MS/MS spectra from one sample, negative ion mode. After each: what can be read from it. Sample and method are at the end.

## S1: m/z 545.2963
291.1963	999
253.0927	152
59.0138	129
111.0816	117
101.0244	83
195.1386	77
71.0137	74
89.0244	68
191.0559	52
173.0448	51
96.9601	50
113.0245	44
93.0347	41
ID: Composition C27H45O11-; not identified further. CE 27.5.

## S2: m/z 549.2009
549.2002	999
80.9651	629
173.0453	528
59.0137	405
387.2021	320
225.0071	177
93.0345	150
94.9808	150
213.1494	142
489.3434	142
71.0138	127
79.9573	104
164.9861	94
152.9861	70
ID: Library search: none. No confident formula. Low-mass fragments fit 93.0345 C6H5O-, 71.0138 C3H3O2-, 59.0137 C2H3O2-. Often a marker: 93.0345 (phenolate); isomers are possible. CE 27.5.

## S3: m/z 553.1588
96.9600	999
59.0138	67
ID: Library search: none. Candidate ion formulas, none certain: C27H29N4O5S2-, score 0.18. Low-mass fragments fit 59.0138 C2H3O2-. CE 27.5.

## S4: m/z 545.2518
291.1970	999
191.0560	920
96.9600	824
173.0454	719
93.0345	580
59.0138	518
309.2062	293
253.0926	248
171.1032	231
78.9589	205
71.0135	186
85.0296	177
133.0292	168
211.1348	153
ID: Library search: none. No confident formula. Low-mass fragments fit 171.1032 C9H15O3-, 93.0345 C6H5O-, 85.0296 C4H5O2-, 71.0135 C3H3O2-, 59.0138 C2H3O2-. Often a marker: 93.0345 (phenolate); isomers are possible. CE 27.5.

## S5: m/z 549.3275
173.0453	999	C7H9O5-
375.2746	425
549.3280	424	C27H49O11- (precursor)
93.0345	290	C6H5O-
59.0137	77	C2H3O2-
137.0243	63	C7H5O3-
111.0452	59	C6H7O2-
155.0350	57	C7H7O4-
505.2657	51	C24H41O11- (loss of C3H8)
71.0138	46	C3H3O2-
67.0189	45	C4H3O-
ID: Tentative composition C27H49O11-. CE 27.5.

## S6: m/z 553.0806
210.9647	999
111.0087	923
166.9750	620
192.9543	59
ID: Likely inorganic or metal-containing ion. CE 27.5.

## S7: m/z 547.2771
503.2861	999	C25H43O10- (loss of CO2)
191.0560	649	C7H11O6-
173.0453	573	C7H9O5-
59.0138	561	C2H3O2-
255.1962	526
93.0345	468	C6H5O-
61.9883	304
192.0593	254
174.0489	215
193.0608	209
461.2742	204
71.0138	195	C3H3O2-
85.0293	174	C4H5O2-
87.0088	134	C3H3O3-
ID: Tentative composition C26H43O12-. CE 27.5.

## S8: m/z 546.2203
61.9883	999
59.0138	359	C2H3O2-
191.0560	112	C7H11O6-
173.0454	83	C7H9O5-
93.0346	55	C6H5O-
ID: Tentative composition C24H36NO13-. CE 27.5.

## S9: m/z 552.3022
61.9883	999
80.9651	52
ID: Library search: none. Candidate ion formulas, none certain: C29H46NO7S-, score 0.15. CE 27.5.

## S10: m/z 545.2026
191.0560	999	C7H11O6-
173.0455	962	C7H9O5-
93.0345	514	C6H5O-
309.2067	269
215.0713	181	C13H11O3-
87.0087	152	C3H3O3-
197.1181	145	C11H17O3-
545.2092	137	C28H33O11- (precursor)
253.0928	116	C9H17O8-
59.0137	104	C2H3O2-
85.0295	102	C4H5O2-
67.0189	85	C4H3O-
256.0742	84
291.1962	80
ID: Likely formula C28H34O11 ([M-H]-, ion C28H33O11-). CE 27.5.

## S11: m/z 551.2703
507.2806	999	C24H43O11- (loss of CO2)
59.0137	913	C2H3O2-
71.0137	147	C3H3O2-
101.0243	97	C4H5O3-
85.0295	94	C4H5O2-
508.2843	79
61.9883	68
113.0243	63	C5H5O3-
73.0295	58	C3H5O2-
96.9601	57
191.0558	55	C7H11O6-
447.2620	43	C22H39O9-
ID: Likely formula C25H44O13 ([M-H]-, ion C25H43O13-). CE 27.5.

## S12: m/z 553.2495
59.0138	999	C2H3O2-
509.2596	385
101.0244	184	C4H5O3-
71.0137	179	C3H3O2-
467.2494	169	C21H39O11- (loss of C3H2O3)
493.2803	129
85.0294	106	C4H5O2-
73.0294	100	C3H5O2-
113.0244	85	C5H5O3-
161.0455	85	C6H9O5-
335.2070	65
89.0243	53	C3H5O3-
99.0086	50	C4H3O3-
377.2182	42	C18H33O8-
ID: Tentative composition C24H41O14-. CE 27.5.

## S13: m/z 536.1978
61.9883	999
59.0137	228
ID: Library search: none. Candidate ion formulas, none certain: C22H34NO14-, score 0.86. Low-mass fragments fit 59.0137 C2H3O2-. CE 27.5.

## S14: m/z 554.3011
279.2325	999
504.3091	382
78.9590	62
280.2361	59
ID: Tentative composition C26H50ClNO7P-. CE 27.5.

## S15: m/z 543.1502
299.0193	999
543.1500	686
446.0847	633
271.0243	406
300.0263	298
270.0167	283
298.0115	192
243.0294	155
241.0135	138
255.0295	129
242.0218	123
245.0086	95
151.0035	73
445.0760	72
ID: Tentative composition C27H27O12-. CE 27.5.

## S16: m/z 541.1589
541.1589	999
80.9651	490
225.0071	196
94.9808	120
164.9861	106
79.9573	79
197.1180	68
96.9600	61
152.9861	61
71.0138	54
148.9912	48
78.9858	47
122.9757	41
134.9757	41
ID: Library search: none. No confident formula. Low-mass fragments fit 71.0138 C3H3O2-. CE 27.5.

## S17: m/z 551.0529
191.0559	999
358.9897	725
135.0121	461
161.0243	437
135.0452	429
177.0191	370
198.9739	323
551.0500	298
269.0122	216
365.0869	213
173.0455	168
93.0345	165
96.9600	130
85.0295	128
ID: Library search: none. No confident formula. Low-mass fragments fit 93.0345 C6H5O-, 85.0295 C4H5O2-. Often a marker: 93.0345 (phenolate); isomers are possible. CE 27.5.

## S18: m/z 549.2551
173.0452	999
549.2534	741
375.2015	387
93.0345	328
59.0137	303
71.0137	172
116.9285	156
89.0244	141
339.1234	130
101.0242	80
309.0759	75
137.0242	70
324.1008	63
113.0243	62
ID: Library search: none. No confident formula. Low-mass fragments fit 113.0243 C5H5O3-, 101.0242 C4H5O3-, 93.0345 C6H5O-, 89.0244 C3H5O3-, 71.0137 C3H3O2-, 59.0137 C2H3O2-. Often a marker: 93.0345 (phenolate); isomers are possible. CE 27.5.

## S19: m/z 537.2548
537.2558	999	C24H41O13- (precursor)
59.0137	975	C2H3O2-
149.0454	449	C5H9O5-
99.0087	430	C4H3O3-
89.0243	360	C3H5O3-
71.0138	327	C3H3O2-
191.0560	292	C7H11O6-
101.0244	223	C4H5O3-
113.0244	219	C5H5O3-
227.1284	194
233.0664	188	C9H13O7-
73.0294	180	C3H5O2-
85.0294	144	C4H5O2-
161.0455	141	C6H9O5-
ID: Likely formula C24H42O13 ([M-H]-, ion C24H41O13-). CE 27.5.

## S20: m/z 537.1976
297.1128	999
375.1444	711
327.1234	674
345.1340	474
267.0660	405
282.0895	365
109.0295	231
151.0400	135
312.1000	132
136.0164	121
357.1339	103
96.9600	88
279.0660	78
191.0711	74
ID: Composition C26H33O12-; not identified further. CE 27.5.

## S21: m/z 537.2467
537.2465	999	C24H42O11P- (precursor)
309.2068	589
291.1962	519
209.1181	460	C12H17O3-
78.9590	301	O3P-
152.9958	247	C3H6O5P-
294.2154	227
247.2063	109
165.1283	103	C11H17O-
293.2123	97	C18H29O3-
83.0138	89	C4H3O2-
125.0971	81	C8H13O-
163.1127	64	C11H15O-
245.0430	60	C6H14O8P-
ID: Likely formula C24H43O11P ([M-H]-, ion C24H42O11P-). Class: Glycerophospholipids. CE 27.5.

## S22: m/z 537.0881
88.9880	999	C2HO4-
447.0929	724	C21H19O11- (loss of C2H2O4)
300.0271	380
301.0348	285
271.0243	164
60.9930	163	CHO3-
255.0295	92
151.0033	69
448.0954	51
59.0137	43	C2H3O2-
ID: Tentative composition C23H21O15-. Class: Flavonoids. CE 27.5.

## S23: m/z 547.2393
173.0453	999	C7H9O5-
547.2386	394	C25H39O13- (precursor)
96.9601	353
93.0345	299	C6H5O-
373.1863	287
59.0138	139	C2H3O2-
71.0138	111	C3H3O2-
101.0243	64	C4H5O3-
67.0188	58	C4H3O-
111.0452	57	C6H7O2-
137.0243	56	C7H5O3-
155.0348	56	C7H7O4-
85.0294	47	C4H5O2-
113.0244	46	C5H5O3-
ID: Tentative composition C25H39O13-. CE 27.5.

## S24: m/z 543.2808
307.1911	999
289.1806	860	C18H25O3-
253.0926	418	C9H17O8-
209.1181	206	C12H17O3-
245.1908	173	C17H25O-
59.0137	145	C2H3O2-
237.1131	138	C13H17O4-
101.0244	120	C4H5O3-
71.0138	108	C3H3O2-
89.0244	99	C3H5O3-
191.1441	97	C13H19O-
163.1128	72	C11H15O-
185.1181	72	C10H17O3-
308.1948	62
ID: Composition C27H43O11-; not identified further. CE 27.5.

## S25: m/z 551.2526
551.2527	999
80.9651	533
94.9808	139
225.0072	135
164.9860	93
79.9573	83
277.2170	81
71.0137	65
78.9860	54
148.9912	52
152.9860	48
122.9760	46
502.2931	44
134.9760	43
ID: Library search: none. No confident formula. Low-mass fragments fit 71.0137 C3H3O2-. CE 27.5.

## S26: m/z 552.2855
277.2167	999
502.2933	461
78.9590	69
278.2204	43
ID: Tentative composition C26H48ClNO7P-. CE 27.5.

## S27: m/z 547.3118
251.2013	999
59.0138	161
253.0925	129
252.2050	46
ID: Tentative composition C27H47O11-. CE 27.5.

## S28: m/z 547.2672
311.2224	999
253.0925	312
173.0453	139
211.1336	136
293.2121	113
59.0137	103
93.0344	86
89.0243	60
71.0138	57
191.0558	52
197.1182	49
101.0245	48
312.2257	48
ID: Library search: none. No confident formula. Low-mass fragments fit 93.0344 C6H5O-, 89.0243 C3H5O3-, 71.0138 C3H3O2-, 59.0137 C2H3O2-. CE 27.5.

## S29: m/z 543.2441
59.0137	999	C2H3O2-
543.2444	746	C26H39O12- (precursor)
207.1387	518	C13H19O2-
71.0138	410	C3H3O2-
99.0087	405	C4H3O3-
501.2334	332
203.0559	218	C8H11O6-
191.0559	196	C7H11O6-
73.0294	183	C3H5O2-
57.0344	180	C3H5O-
149.0454	178	C5H9O5-
101.0243	171	C4H5O3-
113.0244	162	C5H5O3-
89.0244	151	C3H5O3-
ID: Likely formula C26H40O12 ([M-H]-, ion C26H39O12-). CE 27.5.

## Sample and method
Species named by the depositors: Calystegia hederacea
Acquired on: Q Exactive
Project: Reference metabolome of Calystegia hederacea, several tissues, redundant spectra removed
